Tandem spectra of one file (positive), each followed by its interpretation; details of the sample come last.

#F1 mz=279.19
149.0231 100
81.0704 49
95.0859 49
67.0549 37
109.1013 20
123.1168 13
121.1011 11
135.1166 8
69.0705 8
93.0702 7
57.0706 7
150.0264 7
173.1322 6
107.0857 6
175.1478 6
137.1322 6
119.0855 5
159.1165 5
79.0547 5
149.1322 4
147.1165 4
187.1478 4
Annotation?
By mass alone: 173.1322 C13H17+, 137.1322 C10H17+, 135.1166 C10H15+, 123.1168 C9H15+, 119.0855 C9H11+, 109.1013 C8H13+, 107.0857 C8H11+, 95.0859 C7H11+, 93.0702 C7H9+. It comes off at 51.1 min.

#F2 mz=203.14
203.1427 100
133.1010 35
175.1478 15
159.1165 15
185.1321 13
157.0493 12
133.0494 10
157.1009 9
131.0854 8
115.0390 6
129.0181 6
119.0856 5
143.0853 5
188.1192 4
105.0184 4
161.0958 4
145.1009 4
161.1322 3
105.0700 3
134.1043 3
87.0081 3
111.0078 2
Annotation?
By mass alone: 161.1322 C12H17+, 159.1165 C12H15+, 157.1009 C12H13+, 145.1009 C11H13+, 143.0853 C11H11+, 133.1010 C10H13+, 131.0854 C10H11+, 115.0390 C5H7O3+. It comes off at 51.0 min.

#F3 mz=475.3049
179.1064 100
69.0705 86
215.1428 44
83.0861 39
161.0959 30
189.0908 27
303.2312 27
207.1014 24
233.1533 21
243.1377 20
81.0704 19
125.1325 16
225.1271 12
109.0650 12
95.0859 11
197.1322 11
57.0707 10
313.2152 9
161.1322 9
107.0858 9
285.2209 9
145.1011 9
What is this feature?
By mass alone: 161.1322 C12H17+, 145.1011 C11H13+, 125.1325 C9H17+, 109.0650 C7H9O+, 107.0858 C8H11+, 95.0859 C7H11+. It comes off at 51.1 min.

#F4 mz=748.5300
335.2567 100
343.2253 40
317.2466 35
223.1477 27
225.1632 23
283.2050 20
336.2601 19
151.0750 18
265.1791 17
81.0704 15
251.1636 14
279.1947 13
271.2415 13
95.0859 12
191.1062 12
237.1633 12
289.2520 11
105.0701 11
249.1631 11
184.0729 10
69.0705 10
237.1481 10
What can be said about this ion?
By mass alone: 105.0701 C8H9+, 95.0859 C7H11+. It comes off at 51.1 min.

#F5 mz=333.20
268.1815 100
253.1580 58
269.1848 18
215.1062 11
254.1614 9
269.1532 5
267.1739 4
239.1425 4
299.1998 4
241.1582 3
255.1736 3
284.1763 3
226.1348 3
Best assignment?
No annotation. It comes off at 51.1 min.

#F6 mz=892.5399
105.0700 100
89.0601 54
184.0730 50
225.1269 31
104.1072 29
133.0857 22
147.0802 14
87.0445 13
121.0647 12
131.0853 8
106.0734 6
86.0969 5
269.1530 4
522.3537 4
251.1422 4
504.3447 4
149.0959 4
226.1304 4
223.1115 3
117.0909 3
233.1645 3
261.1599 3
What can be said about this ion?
By mass alone: 133.0857 C6H13O3+, 131.0853 C10H11+, 121.0647 C8H9O+, 105.0700 C8H9+, 104.1072 C5H14NO+, 89.0601 C4H9O2+, 87.0445 C4H7O2+. It comes off at 51.2 min.

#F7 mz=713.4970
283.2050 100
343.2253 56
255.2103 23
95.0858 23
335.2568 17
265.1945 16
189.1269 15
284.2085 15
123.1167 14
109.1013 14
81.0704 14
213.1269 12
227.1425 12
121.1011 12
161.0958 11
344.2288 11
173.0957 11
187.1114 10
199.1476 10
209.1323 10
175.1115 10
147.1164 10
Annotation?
By mass alone: 147.1164 C11H15+, 123.1167 C9H15+, 109.1013 C8H13+, 95.0858 C7H11+. It comes off at 51.1 min.

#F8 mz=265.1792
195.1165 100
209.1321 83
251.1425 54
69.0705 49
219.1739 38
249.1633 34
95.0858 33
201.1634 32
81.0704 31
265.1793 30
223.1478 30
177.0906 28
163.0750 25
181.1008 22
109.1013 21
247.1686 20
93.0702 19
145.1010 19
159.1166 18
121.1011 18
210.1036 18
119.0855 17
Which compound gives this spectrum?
By mass alone: 159.1166 C12H15+, 145.1010 C11H13+, 119.0855 C9H11+, 109.1013 C8H13+, 95.0858 C7H11+, 93.0702 C7H9+. It comes off at 51.1 min.

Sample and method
Sample origin: Aspergillus wentii
Acquired on: Q Exactive
Dataset: FAC-MS A terreus
Accession: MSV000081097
